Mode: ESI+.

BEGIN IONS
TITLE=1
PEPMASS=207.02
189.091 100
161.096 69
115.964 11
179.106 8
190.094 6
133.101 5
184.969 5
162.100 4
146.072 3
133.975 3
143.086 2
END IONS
Likely inorganic or metal-containing ion. A better scan would help confirm this. Estimated probability 0.78. tR 4.8 min.

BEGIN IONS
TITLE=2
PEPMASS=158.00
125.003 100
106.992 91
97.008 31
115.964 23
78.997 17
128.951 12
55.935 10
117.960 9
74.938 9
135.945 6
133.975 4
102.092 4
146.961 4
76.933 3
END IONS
Likely inorganic or metal-containing ion. A better scan would help confirm this. Estimated probability 0.78. tR 4.8 min.

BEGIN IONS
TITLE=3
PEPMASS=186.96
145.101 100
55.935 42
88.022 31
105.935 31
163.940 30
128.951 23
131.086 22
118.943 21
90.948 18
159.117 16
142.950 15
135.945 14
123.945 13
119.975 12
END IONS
Likely inorganic or metal-containing ion. Estimated probability 0.80. tR 4.8 min.

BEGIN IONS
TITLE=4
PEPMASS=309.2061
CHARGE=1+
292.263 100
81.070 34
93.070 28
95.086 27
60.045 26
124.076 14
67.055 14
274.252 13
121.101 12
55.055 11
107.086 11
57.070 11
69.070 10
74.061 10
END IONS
Fragments with one fitting formula: 121.101 C9H13+, 107.086 C8H11+, 95.086 C7H11+, 93.070 C7H9+, 81.070 C6H9+, 74.061 C3H8NO+, 69.070 C5H9+, 67.055 C5H7+, 60.045 C2H6NO+, 57.070 C4H9+, 55.055 C4H7+. No formula scored well. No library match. tR 4.8 min.

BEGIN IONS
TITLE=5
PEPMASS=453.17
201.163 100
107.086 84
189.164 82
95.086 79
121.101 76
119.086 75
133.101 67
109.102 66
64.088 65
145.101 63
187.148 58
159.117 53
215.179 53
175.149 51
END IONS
Fragments with one fitting formula: 159.117 C12H15+, 145.101 C11H13+, 133.101 C10H13+, 121.101 C9H13+, 119.086 C9H11+, 109.102 C8H13+, 107.086 C8H11+, 95.086 C7H11+. No formula scored well. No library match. tR 4.8 min.

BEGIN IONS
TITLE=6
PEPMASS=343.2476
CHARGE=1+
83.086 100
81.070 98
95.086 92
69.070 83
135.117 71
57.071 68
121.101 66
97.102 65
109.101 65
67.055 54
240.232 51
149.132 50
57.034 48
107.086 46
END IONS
Fragments with one fitting formula: 149.132 C11H17+, 135.117 C10H15+, 121.101 C9H13+, 109.101 C8H13+, 107.086 C8H11+, 97.102 C7H13+, 95.086 C7H11+, 83.086 C6H11+, 81.070 C6H9+, 69.070 C5H9+, 67.055 C5H7+, 57.034 C3H5O+. No formula scored well. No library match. tR 4.8 min.

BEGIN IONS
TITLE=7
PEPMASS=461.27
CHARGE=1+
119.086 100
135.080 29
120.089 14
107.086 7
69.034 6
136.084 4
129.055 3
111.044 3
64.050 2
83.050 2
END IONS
Fragments with one fitting formula: 135.080 C9H11O+, 119.086 C9H11+, 107.086 C8H11+, 69.034 C4H5O+. No formula scored well. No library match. tR 4.8 min.

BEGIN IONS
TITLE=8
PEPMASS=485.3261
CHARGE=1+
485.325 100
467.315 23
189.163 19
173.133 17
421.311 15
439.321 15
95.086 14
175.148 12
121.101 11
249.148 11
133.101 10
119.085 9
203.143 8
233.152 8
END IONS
Fragments with one fitting formula: 173.133 C13H17+, 133.101 C10H13+, 121.101 C9H13+, 119.085 C9H11+, 95.086 C7H11+. No formula scored well. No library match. tR 4.9 min.

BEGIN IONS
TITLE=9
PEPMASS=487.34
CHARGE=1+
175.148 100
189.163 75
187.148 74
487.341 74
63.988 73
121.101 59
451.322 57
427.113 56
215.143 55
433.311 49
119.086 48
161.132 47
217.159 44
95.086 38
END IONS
Fragments with one fitting formula: 161.132 C12H17+, 121.101 C9H13+, 119.086 C9H11+, 95.086 C7H11+. No formula scored well. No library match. tR 4.9 min.

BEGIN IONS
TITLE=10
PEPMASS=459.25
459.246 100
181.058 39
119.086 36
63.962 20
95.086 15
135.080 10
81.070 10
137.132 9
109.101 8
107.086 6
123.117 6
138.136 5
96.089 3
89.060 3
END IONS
Fragments with one fitting formula: 137.132 C10H17+, 123.117 C9H15+, 119.086 C9H11+, 109.101 C8H13+, 107.086 C8H11+, 95.086 C7H11+, 89.060 C4H9O2+, 81.070 C6H9+. No formula scored well. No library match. tR 4.9 min.

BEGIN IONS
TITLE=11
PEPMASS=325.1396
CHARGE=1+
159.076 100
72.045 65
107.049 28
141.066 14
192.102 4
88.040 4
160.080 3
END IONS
Fragments with one fitting formula: 159.076 C6H11N2O3+, 141.066 C6H9N2O2+, 107.049 C7H7O+, 72.045 C3H6NO+. No formula scored well. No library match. tR 4.9 min.

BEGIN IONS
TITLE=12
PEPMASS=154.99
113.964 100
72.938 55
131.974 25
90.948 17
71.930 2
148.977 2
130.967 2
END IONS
Likely inorganic or metal-containing ion. Estimated probability 0.80. tR 4.9 min.

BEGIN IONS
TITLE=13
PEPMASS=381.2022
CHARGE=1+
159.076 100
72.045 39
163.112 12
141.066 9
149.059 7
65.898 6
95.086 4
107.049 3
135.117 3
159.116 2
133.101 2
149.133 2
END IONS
Fragments with one fitting formula: 163.112 C11H15O+, 159.076 C6H11N2O3+, 141.066 C6H9N2O2+, 72.045 C3H6NO+. No formula scored well. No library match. tR 4.9 min.

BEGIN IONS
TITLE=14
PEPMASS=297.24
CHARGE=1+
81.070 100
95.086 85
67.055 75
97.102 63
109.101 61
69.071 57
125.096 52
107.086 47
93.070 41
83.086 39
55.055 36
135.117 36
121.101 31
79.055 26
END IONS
Fragments with one fitting formula: 97.102 C7H13+, 95.086 C7H11+, 93.070 C7H9+, 83.086 C6H11+, 81.070 C6H9+, 79.055 C6H7+, 69.071 C5H9+, 67.055 C5H7+, 55.055 C4H7+. No formula scored well. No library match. tR 4.9 min.

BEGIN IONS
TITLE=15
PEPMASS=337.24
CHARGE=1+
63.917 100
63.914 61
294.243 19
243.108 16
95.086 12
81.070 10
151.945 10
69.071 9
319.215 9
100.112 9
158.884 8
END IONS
Fragments with one fitting formula: 100.112 C6H14N+, 95.086 C7H11+, 81.070 C6H9+, 69.071 C5H9+. No formula scored well. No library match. tR 5.0 min.

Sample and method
Sample origin: Euphorbiaceae
Acquired on: Q-Exactive Plus
Preparation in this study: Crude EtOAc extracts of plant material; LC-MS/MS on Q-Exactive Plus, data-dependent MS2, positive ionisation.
Method: Q-Exactive Plus, ddMS2, positive mode
Material: plant crude extract
Extract: ethyl acetate
Setting: New Caledonia
Dataset: New Caledonian Euphorbiaceae part2
